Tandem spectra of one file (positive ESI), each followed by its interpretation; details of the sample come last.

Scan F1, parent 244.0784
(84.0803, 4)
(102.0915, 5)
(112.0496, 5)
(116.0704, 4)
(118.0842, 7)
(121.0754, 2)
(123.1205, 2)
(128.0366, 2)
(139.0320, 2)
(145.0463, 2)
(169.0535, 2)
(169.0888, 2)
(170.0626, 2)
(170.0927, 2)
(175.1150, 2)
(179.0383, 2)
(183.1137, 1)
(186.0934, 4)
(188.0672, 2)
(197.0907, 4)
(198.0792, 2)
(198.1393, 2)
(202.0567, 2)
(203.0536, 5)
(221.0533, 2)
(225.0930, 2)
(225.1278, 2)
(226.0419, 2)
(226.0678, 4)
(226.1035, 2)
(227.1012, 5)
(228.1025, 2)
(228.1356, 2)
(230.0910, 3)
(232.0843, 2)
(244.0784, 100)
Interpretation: Best ion formula, uncertain: C8H15NNaO6+. This ion alone may not settle the call. RT = 0.3 min

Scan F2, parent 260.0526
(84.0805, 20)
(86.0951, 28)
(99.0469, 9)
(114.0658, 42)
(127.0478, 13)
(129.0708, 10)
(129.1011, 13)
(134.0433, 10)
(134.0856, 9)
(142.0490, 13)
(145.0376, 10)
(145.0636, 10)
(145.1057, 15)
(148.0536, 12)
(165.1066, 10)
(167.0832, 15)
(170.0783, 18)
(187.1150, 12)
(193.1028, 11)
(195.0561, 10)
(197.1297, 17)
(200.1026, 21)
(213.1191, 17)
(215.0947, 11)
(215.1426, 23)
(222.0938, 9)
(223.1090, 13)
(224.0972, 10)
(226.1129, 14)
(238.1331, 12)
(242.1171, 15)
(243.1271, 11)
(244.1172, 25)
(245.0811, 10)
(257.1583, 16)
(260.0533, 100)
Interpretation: Small ions: 142.0490 C6H8NO3+, 114.0658 C4H8N3O+. RT = 0.3 min

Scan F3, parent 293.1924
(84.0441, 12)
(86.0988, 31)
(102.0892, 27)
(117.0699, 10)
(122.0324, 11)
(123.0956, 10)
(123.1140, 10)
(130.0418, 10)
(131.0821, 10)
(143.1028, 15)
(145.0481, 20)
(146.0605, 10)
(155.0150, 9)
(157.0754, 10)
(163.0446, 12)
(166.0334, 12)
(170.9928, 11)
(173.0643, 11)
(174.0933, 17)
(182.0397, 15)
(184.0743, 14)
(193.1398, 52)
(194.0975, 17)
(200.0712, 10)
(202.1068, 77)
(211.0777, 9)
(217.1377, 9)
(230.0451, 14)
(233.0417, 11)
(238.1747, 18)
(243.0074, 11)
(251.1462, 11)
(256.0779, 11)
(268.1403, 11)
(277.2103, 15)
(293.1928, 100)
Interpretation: Neutral losses: C3H6 to 251.1462. Small ions: 117.0699 C9H9+, 84.0441 C4H6NO+. Often a marker: 84.0441 (glutamate or glutamine fragment); isomers are possible. RT = 2.2 min

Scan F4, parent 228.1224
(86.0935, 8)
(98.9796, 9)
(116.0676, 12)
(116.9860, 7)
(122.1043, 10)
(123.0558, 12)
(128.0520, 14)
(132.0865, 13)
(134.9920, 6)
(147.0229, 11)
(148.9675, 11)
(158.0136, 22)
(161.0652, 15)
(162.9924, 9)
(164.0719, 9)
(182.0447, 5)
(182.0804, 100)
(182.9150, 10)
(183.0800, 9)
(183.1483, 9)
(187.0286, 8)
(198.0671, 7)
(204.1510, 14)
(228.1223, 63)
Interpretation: Ion C11H18NO4+, likely [M+H]+ of C11H17NO4; structure open. RT = 2.3 min

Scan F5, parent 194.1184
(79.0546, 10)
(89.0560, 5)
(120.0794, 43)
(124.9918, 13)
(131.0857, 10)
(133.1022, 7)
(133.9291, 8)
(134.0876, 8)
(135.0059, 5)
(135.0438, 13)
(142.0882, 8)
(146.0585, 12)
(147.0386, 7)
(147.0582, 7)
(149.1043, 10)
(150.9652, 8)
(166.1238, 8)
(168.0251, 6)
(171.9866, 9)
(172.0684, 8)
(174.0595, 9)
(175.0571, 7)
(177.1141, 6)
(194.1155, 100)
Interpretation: Neutral losses: CO to 166.1238, C3H9N to 135.0438. Small ions: 131.0857 C10H11+, 79.0546 C6H7+. RT = 2.4 min

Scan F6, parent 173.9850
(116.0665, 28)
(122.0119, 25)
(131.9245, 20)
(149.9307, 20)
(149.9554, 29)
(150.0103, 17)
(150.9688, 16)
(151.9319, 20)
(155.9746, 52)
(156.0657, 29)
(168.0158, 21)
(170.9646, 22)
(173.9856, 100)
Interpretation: Reads as inorganic or metal-containing ion. A better scan would help confirm this. (p = 0.74). RT = 2.6 min

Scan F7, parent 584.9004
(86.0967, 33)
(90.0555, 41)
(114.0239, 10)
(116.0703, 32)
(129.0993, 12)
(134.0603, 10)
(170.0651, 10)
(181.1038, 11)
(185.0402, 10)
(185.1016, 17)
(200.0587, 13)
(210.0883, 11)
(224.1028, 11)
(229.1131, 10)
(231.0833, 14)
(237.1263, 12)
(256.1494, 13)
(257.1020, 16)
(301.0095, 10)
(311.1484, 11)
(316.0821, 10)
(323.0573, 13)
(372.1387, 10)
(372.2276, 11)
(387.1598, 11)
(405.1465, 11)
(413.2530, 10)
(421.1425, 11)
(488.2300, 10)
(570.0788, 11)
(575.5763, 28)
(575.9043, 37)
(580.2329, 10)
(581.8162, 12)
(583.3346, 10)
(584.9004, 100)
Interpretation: Small ions: 116.0703 C5H10NO2+, 86.0967 C5H12N+. Often a marker: 86.0967 (leucine or isoleucine immonium); isomers are possible. RT = 3.2 min

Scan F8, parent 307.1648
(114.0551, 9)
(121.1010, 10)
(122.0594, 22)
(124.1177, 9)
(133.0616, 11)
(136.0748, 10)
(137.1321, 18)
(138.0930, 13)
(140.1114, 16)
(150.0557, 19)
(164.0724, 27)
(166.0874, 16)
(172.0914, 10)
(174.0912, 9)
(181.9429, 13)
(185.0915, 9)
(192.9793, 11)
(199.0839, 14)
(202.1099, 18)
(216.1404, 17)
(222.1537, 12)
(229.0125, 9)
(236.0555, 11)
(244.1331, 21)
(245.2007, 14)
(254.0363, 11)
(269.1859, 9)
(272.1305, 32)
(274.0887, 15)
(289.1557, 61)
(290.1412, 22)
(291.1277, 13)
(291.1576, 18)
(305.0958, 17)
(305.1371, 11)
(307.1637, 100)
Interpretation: Best ion formula, uncertain: C16H23N2O4+. RT = 3.5 min

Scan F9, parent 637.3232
(130.0876, 8)
(148.0753, 21) [C9H10NO+]
(149.0584, 7) [C9H9O2+]
(166.0837, 55)
(168.0644, 7) [C8H10NO3+]
(176.0688, 11) [C8H8N4O+•]
(194.0793, 21) [C8H10N4O2+•]
(211.1100, 8) [C15H15O+]
(215.1846, 8)
(231.1488, 17) [C14H19N2O+]
(259.1429, 8) [C15H19N2O2+]
(261.1949, 9) [C16H25N2O+]
(262.1349, 7)
(273.1622, 16) [C21H21+]
(274.1670, 9)
(285.1598, 10) [C17H21N2O2+]
(291.1708, 18) [C19H21N3+•]
(301.1495, 45) [C12H21N4O5+]
(301.2955, 8)
(306.0045, 7)
(311.8368, 9)
(319.1684, 100) [C22H23O2+]
(320.1657, 37)
(337.1562, 7)
(343.1635, 75) [C19H23N2O4+]
(344.1706, 13) [C16H26NO7+]
(355.0237, 8)
(375.1342, 8) [C22H19N2O4+]
(419.0999, 8)
(499.3535, 8)
(534.9139, 8)
(547.4820, 8)
(586.1736, 8)
(635.2477, 9)
(635.3177, 16)
(637.3187, 18) [C34H45N4O8+ (precursor)]
Interpretation: Best ion formula, uncertain: C34H45N4O8+. This ion alone may not settle the call. (p = 0.66). RT = 3.6 min

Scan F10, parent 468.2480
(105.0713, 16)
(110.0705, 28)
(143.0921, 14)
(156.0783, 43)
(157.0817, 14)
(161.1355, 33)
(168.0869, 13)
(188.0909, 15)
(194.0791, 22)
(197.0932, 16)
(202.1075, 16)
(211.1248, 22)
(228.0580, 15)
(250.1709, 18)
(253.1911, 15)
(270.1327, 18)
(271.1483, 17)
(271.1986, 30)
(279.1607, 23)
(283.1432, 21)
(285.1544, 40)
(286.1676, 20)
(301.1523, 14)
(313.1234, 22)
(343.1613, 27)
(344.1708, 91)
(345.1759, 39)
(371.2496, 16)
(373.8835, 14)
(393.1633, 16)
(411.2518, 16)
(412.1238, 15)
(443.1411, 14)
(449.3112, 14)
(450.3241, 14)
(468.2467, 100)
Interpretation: Small ions: 143.0921 C5H11N4O+, 110.0705 C5H8N3+. Often a marker: 110.0705 (histidine immonium); isomers are possible. RT = 3.6 min

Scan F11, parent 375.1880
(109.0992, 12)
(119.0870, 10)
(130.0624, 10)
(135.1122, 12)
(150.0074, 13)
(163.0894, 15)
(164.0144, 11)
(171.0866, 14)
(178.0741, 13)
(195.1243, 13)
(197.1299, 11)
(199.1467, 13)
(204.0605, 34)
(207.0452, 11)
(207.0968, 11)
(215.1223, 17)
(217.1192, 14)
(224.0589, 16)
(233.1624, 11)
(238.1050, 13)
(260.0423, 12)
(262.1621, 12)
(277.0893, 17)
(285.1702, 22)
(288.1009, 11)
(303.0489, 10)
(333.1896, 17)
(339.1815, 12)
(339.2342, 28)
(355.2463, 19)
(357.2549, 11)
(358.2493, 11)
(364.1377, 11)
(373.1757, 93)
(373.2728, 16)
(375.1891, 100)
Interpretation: Best ion formula, uncertain: C18H28N2NaO5+. This ion alone may not settle the call. RT = 3.8 min

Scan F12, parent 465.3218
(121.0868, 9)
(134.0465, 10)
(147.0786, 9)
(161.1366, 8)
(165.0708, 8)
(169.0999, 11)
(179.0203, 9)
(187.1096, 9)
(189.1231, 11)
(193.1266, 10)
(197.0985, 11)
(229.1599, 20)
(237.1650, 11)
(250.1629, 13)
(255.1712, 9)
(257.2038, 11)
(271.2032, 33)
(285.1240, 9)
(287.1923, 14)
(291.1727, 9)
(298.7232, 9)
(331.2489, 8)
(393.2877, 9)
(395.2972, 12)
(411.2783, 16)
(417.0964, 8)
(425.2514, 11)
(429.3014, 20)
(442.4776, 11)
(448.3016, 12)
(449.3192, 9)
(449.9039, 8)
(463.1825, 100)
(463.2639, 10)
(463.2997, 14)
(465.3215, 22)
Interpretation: Neutral losses: 2 H2O to 429.3014. Small ions: 169.0999 C13H13+. RT = 3.9 min

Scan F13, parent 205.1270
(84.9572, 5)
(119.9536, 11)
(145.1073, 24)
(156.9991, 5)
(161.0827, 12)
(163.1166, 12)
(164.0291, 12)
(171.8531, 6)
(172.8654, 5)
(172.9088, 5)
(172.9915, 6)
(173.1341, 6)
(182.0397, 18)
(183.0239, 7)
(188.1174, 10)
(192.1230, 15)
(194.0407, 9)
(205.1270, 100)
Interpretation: Neutral losses: C2H2O to 163.1166. Small ions: 145.1073 C5H13N4O+. RT = 4.0 min

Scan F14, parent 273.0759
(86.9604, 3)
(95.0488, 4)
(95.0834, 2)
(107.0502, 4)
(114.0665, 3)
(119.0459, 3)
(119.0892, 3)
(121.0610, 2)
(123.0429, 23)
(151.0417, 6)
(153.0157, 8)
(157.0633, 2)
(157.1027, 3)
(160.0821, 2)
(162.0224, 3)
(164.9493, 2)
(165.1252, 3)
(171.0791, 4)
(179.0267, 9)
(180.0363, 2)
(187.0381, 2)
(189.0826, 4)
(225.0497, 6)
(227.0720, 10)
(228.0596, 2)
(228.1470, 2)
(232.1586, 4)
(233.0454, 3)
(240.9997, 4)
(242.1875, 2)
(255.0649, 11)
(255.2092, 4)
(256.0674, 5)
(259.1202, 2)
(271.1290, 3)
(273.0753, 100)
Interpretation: Ion formula C15H13O5+; adduct and structure open. RT = 4.1 min

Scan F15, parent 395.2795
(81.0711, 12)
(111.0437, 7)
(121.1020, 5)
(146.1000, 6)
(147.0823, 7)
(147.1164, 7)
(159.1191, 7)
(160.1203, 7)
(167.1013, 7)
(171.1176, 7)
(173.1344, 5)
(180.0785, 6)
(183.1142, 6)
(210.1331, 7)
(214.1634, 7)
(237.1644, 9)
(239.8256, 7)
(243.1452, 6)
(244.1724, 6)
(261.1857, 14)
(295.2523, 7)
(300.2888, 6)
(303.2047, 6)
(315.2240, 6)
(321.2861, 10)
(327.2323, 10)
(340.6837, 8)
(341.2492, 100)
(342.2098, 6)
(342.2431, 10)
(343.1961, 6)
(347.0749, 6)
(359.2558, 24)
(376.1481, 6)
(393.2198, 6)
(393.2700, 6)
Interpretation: Small ions: 147.1164 C11H15+, 111.0437 C6H7O2+. RT = 4.3 min

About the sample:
Sample origin: Mus musculus
Mass spectrometer: maXis
Study: CalTech murine model autism study
Tags: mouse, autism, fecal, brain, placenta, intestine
